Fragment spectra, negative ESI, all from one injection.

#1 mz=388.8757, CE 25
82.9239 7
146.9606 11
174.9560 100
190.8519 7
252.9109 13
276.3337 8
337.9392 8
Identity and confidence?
Reads as inorganic or metal-containing ion. This scan alone may not settle the call. Observed at 159 s.

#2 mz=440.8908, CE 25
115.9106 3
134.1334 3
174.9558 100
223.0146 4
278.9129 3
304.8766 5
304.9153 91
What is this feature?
Reads as inorganic or metal-containing ion. Observed at 159 s.

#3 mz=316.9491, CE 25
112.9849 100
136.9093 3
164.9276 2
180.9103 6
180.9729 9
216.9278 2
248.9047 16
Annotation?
Reads as inorganic or metal-containing ion. Observed at 157 s.

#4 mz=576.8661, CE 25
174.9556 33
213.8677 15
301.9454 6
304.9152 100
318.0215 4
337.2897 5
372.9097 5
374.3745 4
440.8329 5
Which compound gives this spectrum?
Reads as inorganic or metal-containing ion. Observed at 161 s.

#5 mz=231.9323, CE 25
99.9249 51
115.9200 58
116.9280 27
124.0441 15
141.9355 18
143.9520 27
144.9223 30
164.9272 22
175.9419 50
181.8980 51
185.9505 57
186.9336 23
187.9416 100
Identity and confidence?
Reads as inorganic or metal-containing ion. Observed at 159 s.

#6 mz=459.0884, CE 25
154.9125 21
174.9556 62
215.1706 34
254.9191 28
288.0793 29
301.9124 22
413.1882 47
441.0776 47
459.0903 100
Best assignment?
[M-H]- of C24H17ClN4O4; best candidate, uncertain: Cc1ccc([N+](=O)[O-])cc1N=Nc1c(O)c(C(=O)Nc2ccc(Cl)cc2)cc2ccccc12. Observed at 159 s.

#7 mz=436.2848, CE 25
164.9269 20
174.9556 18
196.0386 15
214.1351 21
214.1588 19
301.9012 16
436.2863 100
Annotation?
Tentative composition C21H43NO6P-. This scan alone may not settle the call. Observed at 158 s.

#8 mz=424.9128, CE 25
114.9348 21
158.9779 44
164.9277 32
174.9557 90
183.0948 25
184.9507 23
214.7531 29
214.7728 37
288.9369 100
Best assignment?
Reads as inorganic or metal-containing ion. Observed at 157 s.

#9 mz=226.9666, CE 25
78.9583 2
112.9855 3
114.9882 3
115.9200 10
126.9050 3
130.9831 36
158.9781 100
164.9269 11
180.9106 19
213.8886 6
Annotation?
Reads as inorganic or metal-containing ion. Observed at 161 s.

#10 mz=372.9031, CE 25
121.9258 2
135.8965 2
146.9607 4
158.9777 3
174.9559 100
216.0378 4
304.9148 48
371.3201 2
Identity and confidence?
Reads as inorganic or metal-containing ion. Observed at 157 s.

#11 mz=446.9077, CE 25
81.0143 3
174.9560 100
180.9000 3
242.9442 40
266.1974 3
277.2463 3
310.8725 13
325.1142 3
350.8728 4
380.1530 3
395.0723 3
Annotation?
Reads as inorganic or metal-containing ion. Observed at 158 s.

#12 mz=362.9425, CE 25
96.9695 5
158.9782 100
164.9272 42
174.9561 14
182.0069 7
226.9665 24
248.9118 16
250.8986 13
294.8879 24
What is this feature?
Reads as inorganic or metal-containing ion. The spectrum may be mixed. Observed at 160 s.

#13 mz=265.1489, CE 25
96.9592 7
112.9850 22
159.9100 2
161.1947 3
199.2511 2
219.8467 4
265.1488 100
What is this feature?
Tentative composition C12H25O4S-. Observed at 157 s.

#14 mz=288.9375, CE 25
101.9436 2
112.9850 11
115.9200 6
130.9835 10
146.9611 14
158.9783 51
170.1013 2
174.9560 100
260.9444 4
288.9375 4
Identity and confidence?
Reads as inorganic or metal-containing ion. Observed at 159 s.

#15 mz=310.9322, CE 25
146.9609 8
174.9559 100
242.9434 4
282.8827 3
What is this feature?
Reads as inorganic or metal-containing ion. Observed at 157 s.

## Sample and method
Organism or sample type: Homo sapiens
MS platform: ABI Sciex 6600 TripleTOF
Material: Cultured cells
Strain: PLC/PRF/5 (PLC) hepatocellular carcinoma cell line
Genotype: circLARP2 knockout
Sample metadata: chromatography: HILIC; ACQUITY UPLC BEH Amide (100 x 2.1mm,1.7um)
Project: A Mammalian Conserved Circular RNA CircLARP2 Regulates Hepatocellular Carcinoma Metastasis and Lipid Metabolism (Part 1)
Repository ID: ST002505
